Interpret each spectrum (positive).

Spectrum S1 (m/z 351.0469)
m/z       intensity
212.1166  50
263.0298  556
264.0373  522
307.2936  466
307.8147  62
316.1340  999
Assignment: Tentative composition C17H12NaO7+. Much of the strong signal is not assigned to this ion. Retention time: 430 s.

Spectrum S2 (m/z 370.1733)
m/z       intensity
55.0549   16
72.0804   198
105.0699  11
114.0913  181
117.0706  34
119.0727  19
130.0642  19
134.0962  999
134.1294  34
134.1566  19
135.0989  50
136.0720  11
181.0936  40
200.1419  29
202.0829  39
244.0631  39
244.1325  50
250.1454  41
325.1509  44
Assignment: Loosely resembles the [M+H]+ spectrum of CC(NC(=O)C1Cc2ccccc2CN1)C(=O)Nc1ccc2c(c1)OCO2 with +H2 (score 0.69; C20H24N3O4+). By mass alone: 134.0962 C9H12N+, 114.0913 C6H12NO+, 72.0804 C4H10N+. Retention time: 423 s.

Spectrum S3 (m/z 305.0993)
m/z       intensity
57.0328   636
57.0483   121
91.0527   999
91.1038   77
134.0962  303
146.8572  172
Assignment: The ion is C14H18NaO6+. Another ion of the same compound would help confirm this. Retention time: 416 s.

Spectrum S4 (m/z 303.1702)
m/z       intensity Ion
72.0804   136       C4H10N+
114.0912  209       C6H12NO+
119.0722  35
134.0963  999       C9H12N+
134.1553  10
189.0646  11
190.0839  35
Assignment: Tentative composition C17H23N2O3+. (p = 0.83). Retention time: 427 s.

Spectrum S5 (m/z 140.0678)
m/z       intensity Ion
58.0649   97        C3H8N+ (loss of C2H3NaO2)
81.0550   180
82.0648   372       C5H8N+ (loss of H3NaO2)
96.0783   999       C4H11NNa+ (loss of CO2)
96.1318   20
Assignment: Tentative composition C5H11NNaO2+. A better scan would help confirm this. (p = 0.81). Retention time: 426 s.
Possible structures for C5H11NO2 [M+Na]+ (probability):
8% ethyl 2-aminopropanoate, CCOC(=O)C(C)N
4% ethyl 3-aminopropanoate, CCOC(=O)CCN
3% CNC(C)C(=O)OC
85% not listed

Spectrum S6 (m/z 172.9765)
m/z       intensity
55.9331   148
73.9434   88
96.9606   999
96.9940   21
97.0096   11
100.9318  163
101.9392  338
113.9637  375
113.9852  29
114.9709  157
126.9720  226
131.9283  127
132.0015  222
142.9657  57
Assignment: Likely inorganic or metal-containing ion. (p = 0.80). Retention time: 418 s.

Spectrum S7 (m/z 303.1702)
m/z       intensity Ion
72.0805   153       C4H10N+
72.0980   29
73.0828   33
114.0912  182       C6H12NO+
119.0724  33
134.0964  999       C9H12N+
134.1573  13
142.0868  76        C7H12NO2+
221.0102  20
243.1352  16
Assignment: Tentative composition C17H23N2O3+. (p = 0.83). Retention time: 428 s.

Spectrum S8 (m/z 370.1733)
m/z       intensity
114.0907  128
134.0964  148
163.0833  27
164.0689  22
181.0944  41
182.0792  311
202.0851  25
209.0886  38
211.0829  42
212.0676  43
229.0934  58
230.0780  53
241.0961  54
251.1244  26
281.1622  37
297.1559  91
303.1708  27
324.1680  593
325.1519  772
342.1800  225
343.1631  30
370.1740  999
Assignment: Formula candidates: C18H25N3NaO4+ 0.12. Precursor loses CH3NO to 325.1519, CH2O2 to 324.1680. By mass alone: 134.0964 C9H12N+. Retention time: 424 s.

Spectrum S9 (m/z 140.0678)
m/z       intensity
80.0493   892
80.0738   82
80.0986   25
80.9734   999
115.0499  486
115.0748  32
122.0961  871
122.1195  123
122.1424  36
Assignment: Tentative composition C5H11NNaO2+. A better scan would help confirm this. Much of the strong signal is not assigned to this ion. Retention time: 419 s.

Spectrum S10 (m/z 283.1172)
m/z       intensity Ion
65.0393   330       C5H5+
69.0332   737       C4H5O+
78.0457   396       C6H6+•
91.0524   444
105.0699  353       C8H9+
107.0860  329       C8H11+
113.0581  247
115.0536  482       C9H7+
117.0687  999       C9H9+
121.0638  627       C8H9O+
131.0488  431       C9H7O+
134.0750  259
139.0742  273       C8H11O2+
145.0641  265       C10H9O+
161.0959  424       C11H13O+
162.0311  322       C9H6O3+•
163.0756  401       C10H11O2+
165.0541  277       C9H9O3+
165.0705  376
173.0607  405
187.0769  338
192.0394  310
Assignment: C14H19O6+; most likely C14H18O6 as [M+H]+. No structure assigned. (p = 0.76). Retention time: 414 s.

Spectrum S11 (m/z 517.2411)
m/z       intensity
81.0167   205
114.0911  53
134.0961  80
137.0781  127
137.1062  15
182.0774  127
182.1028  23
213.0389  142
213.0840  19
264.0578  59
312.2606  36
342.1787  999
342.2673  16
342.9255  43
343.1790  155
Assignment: By mass alone: 134.0961 C9H12N+, 114.0911 C6H12NO+. Retention time: 418 s.

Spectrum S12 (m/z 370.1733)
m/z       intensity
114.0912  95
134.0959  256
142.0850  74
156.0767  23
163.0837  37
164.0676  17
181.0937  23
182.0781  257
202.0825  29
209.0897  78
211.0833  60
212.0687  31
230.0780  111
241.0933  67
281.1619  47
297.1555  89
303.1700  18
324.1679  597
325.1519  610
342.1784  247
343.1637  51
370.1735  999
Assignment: Precursor loses CO to 342.1784, CH3NO to 325.1519, CH2O2 to 324.1679. By mass alone: 134.0959 C9H12N+, 114.0912 C6H12NO+. Retention time: 423 s.

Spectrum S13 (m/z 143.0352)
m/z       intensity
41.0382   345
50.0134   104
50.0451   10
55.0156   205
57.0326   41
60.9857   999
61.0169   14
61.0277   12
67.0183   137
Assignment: By mass alone: 67.0183 C4H3O+, 41.0382 C3H5+. Retention time: 415 s.

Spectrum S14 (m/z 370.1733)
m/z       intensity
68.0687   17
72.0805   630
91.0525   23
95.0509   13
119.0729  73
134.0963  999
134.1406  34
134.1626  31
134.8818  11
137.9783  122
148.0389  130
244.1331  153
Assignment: By mass alone: 134.0963 C9H12N+, 72.0805 C4H10N+. Retention time: 420 s.

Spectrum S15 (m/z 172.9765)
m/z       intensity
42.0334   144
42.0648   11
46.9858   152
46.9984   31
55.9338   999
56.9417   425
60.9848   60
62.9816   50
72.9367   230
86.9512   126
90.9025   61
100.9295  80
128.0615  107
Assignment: Likely inorganic or metal-containing ion. (p = 0.80). Retention time: 418 s.

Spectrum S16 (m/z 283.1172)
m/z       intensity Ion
47.0484   120       C2H7O+
55.0536   141       C4H7+
59.0472   144
69.0329   163       C4H5O+
79.0538   306       C6H7+
91.0539   999       C7H7+
105.0703  327       C8H9+
115.0537  454       C9H7+
117.0696  798       C9H9+
119.0493  206       C8H7O+
123.0800  140       C8H11O+
127.0526  248
133.0646  217       C9H9O+
134.0705  224
142.0786  140
144.0550  158
145.0627  309
146.0718  129       C10H10O+•
149.0594  171       C9H9O2+
158.0721  141       C11H10O+•
175.0395  150
207.0640  269       C11H11O4+ (loss of C3H8O2)
Assignment: C14H19O6+; most likely C14H18O6 as [M+H]+. No structure assigned. (p = 0.79). Retention time: 416 s.

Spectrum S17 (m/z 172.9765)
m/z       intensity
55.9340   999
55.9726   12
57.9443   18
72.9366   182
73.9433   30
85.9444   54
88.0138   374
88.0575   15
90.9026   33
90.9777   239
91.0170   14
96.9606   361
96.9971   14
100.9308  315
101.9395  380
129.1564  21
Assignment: Likely inorganic or metal-containing ion. (p = 0.80). Retention time: 418 s.

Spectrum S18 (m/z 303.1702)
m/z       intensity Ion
55.0539   106       C4H7+
70.0648   294       C4H8N+
72.0815   25
114.0912  221       C6H12NO+
119.0734  124       C8H9N+•
133.9843  20
134.0960  999       C9H12N+
134.1403  23
134.8679  20
135.0994  122
142.0874  101
177.0880  17
Assignment: Tentative composition C17H23N2O3+. (p = 0.83). Retention time: 433 s.

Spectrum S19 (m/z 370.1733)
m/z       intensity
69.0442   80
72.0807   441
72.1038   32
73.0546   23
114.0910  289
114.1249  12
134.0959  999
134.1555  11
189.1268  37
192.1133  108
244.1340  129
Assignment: Formula candidates: C20H24N3O4+ 0.09. By mass alone: 134.0959 C9H12N+, 72.0807 C4H10N+, 69.0442 C3H5N2+. Retention time: 427 s.

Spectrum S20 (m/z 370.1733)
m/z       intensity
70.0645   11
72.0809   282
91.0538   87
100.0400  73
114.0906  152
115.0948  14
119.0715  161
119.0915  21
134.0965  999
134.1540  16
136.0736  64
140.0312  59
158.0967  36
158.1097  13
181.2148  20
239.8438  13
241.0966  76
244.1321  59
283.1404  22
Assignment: By mass alone: 134.0965 C9H12N+, 91.0538 C7H7+, 72.0809 C4H10N+. Retention time: 424 s.

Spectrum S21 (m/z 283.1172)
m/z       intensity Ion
83.0136   69
129.0707  69
145.0636  28
157.0480  43
173.0598  154       C11H9O2+
177.0523  19
178.0967  50
188.0817  184       C12H12O2+•
189.0906  282       C12H13O2+ (loss of C2H6O4)
205.0862  145       C12H13O3+ (loss of C2H6O3)
206.0937  156       C12H14O3+•
209.0802  20
221.0879  19
221.1163  999       C13H17O3+ (loss of CH2O3)
221.9229  18
222.1216  18
233.0840  22
237.1124  760       C13H17O4+ (loss of CH2O2)
237.1583  28
251.0910  20
264.8003  27
265.1065  286       C14H17O5+ (loss of H2O)
Assignment: C14H19O6+; most likely C14H18O6 as [M+H]+. No structure assigned. (p = 0.77). Retention time: 414 s.
Possible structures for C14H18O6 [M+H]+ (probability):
7% COC1=C(OC)C(=O)C(C(C)(C)CC(=O)O)=C(C)C1=O
4% COc1cc(C2OC(=O)C(C)(O)C2C)cc(OC)c1O (in silico)
89% not listed

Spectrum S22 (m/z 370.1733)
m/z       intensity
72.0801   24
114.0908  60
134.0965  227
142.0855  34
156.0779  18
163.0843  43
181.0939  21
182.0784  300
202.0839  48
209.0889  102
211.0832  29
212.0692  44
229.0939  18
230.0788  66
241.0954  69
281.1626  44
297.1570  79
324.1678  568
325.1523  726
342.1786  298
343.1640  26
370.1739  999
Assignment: Precursor loses CO to 342.1786, CH3NO to 325.1523, CH2O2 to 324.1678. By mass alone: 134.0965 C9H12N+. Retention time: 422 s.

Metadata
Sample origin: Aspergillus section Flavi
Acquired on: Agilent Quadrupole Time-of-Flight LC/MS
Run details: extract: isopropanol:ethyl acetate (1:3) with 1% formic acid; medium: Czapek yeast agar (CYA); material: agar culture plugs; time: 7 days
Study: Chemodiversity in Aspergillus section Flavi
